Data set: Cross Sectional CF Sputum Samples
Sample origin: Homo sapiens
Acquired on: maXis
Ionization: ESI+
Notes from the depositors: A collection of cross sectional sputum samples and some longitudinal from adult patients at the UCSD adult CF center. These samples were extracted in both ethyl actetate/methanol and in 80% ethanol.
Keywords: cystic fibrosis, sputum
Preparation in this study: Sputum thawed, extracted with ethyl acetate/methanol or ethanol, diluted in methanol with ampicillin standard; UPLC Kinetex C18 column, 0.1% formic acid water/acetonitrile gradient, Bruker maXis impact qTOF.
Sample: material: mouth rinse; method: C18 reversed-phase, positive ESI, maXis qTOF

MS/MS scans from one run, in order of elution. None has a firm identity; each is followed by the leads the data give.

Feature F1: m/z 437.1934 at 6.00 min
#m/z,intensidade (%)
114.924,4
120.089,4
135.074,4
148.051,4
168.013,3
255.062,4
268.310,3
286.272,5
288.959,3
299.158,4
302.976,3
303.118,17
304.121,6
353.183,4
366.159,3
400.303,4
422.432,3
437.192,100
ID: Best ion formula, uncertain: C24H30NaO6+. This scan alone may not settle the call.

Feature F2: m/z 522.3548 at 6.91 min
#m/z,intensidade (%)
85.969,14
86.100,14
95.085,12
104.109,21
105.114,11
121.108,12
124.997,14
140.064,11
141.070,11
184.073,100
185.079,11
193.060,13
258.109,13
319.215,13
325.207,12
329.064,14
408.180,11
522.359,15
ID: Composition C26H53NO7P+; not identified further. This scan alone may not settle the call.

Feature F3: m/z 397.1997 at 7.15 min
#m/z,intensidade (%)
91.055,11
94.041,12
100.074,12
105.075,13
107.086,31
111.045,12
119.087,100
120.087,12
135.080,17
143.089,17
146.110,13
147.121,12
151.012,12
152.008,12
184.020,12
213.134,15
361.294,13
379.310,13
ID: Likely formula C24H28O5 ([M+H]+, ion C24H29O5+).
